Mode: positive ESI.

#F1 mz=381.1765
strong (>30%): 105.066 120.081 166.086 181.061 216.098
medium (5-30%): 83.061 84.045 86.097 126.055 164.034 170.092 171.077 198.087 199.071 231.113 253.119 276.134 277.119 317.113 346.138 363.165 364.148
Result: [M+H]+ of C17H24N4O6; a weak lead is Ser-Gln-Phe, NC(=O)CCC(NC(=O)C(N)CO)C(=O)NC(Cc1ccccc1)C(=O)O or something close to it. (p = 0.70). Elutes at 154 s.
Chance of each structure for C17H24N4O6 [M+H]+: 0.70 Ser-Gln-Phe, NC(=O)CCC(NC(=O)C(N)CO)C(=O)NC(Cc1ccccc1)C(=O)O | 0.30 something else

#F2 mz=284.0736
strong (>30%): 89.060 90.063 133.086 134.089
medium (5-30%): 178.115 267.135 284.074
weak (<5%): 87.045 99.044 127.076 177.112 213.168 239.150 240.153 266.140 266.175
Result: Fragments with one fitting formula: 133.086 C6H13O3+, 89.060 C4H9O2+. Elutes at 168 s.

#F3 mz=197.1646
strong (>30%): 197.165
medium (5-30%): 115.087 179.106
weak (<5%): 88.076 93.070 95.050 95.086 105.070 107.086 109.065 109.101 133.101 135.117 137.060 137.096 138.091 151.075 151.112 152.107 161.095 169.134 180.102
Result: Neutral losses: C2H4 to 169.134, C2H7N to 152.107, C3H9N to 138.091. Tentative composition C11H21N2O+. (p = 0.79). Elutes at 174 s.

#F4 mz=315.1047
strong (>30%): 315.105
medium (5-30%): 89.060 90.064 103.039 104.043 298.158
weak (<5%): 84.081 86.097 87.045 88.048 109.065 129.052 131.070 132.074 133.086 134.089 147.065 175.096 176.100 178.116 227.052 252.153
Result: Fragments with one fitting formula: 133.086 C6H13O3+, 103.039 C4H7O3+, 89.060 C4H9O2+, 87.045 C4H7O2+, 86.097 C5H12N+. Elutes at 179 s.

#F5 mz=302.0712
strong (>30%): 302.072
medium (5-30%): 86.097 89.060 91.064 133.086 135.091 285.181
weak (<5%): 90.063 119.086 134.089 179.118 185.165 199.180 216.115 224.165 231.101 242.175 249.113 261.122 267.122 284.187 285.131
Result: Fragments with one fitting formula: 133.086 C6H13O3+, 119.086 C9H11+, 89.060 C4H9O2+, 86.097 C5H12N+. Elutes at 182 s.

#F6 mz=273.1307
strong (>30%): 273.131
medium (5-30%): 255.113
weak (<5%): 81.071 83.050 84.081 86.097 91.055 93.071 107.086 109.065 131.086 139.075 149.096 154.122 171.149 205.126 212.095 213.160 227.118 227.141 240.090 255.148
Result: Fragments with one fitting formula: 109.065 C7H9O+, 107.086 C8H11+, 93.071 C7H9+, 84.081 C5H10N+, 83.050 C5H7O+. Elutes at 209 s.

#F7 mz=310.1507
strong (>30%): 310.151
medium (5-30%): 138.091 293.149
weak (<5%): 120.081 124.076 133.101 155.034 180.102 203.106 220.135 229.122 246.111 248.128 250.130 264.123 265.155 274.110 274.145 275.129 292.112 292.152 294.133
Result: Neutral losses: C2H4O2 to 250.130. Fragments with one fitting formula: 138.091 C8H12NO+, 133.101 C10H13+. Elutes at 241 s.

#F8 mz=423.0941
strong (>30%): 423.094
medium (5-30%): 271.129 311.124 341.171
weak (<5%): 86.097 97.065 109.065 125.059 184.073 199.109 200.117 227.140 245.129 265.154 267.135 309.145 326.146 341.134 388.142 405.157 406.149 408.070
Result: Fragments with one fitting formula: 109.065 C7H9O+, 97.065 C6H9O+, 86.097 C5H12N+. Elutes at 242 s.

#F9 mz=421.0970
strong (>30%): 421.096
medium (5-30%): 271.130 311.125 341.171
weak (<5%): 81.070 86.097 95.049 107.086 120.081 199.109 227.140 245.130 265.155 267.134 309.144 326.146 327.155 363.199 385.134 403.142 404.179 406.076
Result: Fragments with one fitting formula: 120.081 C8H10N+, 107.086 C8H11+, 95.049 C6H7O+, 86.097 C5H12N+, 81.070 C6H9+. Elutes at 243 s.

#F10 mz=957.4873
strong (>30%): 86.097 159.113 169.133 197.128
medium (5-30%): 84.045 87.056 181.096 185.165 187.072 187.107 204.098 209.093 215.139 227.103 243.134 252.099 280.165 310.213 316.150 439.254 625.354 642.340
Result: Fragments with one fitting formula: 87.056 C3H7N2O+, 86.097 C5H12N+, 84.045 C4H6NO+. Elutes at 248 s.

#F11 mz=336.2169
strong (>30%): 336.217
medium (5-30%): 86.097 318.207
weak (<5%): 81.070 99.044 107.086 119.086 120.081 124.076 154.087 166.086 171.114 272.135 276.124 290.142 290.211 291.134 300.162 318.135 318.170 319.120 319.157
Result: Neutral losses: H2O to 318.207. Tentative composition C19H30NO4+. (p = 0.88). Elutes at 261 s.

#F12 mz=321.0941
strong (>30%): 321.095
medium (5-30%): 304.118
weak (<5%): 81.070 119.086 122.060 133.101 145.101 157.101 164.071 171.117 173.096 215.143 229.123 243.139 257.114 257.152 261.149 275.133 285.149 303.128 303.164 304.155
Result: Fragments with one fitting formula: 157.101 C12H13+, 133.101 C10H13+, 122.060 C7H8NO+, 119.086 C9H11+, 81.070 C6H9+. Elutes at 269 s.

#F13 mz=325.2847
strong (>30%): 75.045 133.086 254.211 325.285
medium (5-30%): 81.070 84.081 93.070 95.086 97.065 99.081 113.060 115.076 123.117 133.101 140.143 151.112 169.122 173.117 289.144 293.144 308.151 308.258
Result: Tentative composition C19H37N2O2+. (p = 0.83). Elutes at 272 s.

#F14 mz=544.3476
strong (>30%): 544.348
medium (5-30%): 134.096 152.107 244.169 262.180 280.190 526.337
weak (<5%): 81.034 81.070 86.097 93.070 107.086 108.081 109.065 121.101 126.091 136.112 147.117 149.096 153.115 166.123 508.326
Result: Tentative composition C28H50NO9+. This ion alone may not settle the call. (p = 0.63). Elutes at 277 s.

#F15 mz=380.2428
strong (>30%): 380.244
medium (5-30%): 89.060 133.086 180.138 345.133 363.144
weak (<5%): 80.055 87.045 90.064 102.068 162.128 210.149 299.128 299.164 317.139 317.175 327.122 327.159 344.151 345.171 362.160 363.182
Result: Ion C21H34NO5+, likely [M+H]+ of C21H33NO5; structure open. (p = 0.73). Elutes at 295 s.

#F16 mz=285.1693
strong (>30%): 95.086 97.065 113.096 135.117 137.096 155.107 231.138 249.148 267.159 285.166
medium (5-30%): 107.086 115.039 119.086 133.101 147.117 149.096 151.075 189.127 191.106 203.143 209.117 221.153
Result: Neutral losses: H2O to 267.159, 2 H2O to 249.148, 3 H2O to 231.138, CH2O2 + H2O to 221.153. Ion C15H25O5+, likely [M+H]+ of C15H24O5; structure open. (p = 0.87). Elutes at 300 s.

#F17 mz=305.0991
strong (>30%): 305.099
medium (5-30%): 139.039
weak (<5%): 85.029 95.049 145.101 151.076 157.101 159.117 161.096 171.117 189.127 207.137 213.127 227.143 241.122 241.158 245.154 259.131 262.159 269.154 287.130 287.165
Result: Tentative composition C14H18NaO6+. This scan alone may not settle the call. (p = 0.80). Elutes at 313 s.

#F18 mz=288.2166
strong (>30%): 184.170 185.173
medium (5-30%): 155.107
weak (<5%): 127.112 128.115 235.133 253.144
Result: Tentative composition C15H30NO4+. Elutes at 323 s.

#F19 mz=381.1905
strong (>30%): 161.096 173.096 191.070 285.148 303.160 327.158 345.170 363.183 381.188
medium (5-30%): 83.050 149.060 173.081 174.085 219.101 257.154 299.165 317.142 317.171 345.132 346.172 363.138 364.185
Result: Neutral losses: 2 H2O to 345.170. Fragments with one fitting formula: 173.081 C8H13O4+, 83.050 C5H7O+. Elutes at 331 s.

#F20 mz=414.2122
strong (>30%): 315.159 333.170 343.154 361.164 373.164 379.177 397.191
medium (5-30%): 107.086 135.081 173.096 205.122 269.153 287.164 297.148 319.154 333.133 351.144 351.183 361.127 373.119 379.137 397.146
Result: Neutral losses: H2O + NH3 to 379.177. Ion C20H32NO8+, likely [M+NH4]+ of C20H28O8; structure open. (p = 0.89). Elutes at 361 s.

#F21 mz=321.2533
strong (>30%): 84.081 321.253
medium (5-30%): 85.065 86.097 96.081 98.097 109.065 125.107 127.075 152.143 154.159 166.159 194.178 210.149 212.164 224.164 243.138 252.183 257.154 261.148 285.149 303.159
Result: Fragments with one fitting formula: 152.143 C10H18N+, 127.075 C7H11O2+, 98.097 C6H12N+, 86.097 C5H12N+, 84.081 C5H10N+. Candidate ion formulas, none certain: C19H33N2O2+ (score 0.47, explains 72%). Elutes at 373 s.

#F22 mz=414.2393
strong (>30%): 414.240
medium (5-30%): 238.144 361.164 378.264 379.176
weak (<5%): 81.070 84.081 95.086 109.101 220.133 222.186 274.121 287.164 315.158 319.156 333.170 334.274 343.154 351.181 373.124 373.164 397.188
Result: Neutral losses: HCl to 378.264, HPO3 to 334.274. Fragments with one fitting formula: 109.101 C8H13+, 95.086 C7H11+, 84.081 C5H10N+, 81.070 C6H9+. Elutes at 381 s.

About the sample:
Source given for the study: environmental samples
MS platform: Q Exactive
Preparation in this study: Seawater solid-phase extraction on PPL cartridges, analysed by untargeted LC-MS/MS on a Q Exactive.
Material: coastal sea water DOM
Extract: PPL solid-phase extraction
Study: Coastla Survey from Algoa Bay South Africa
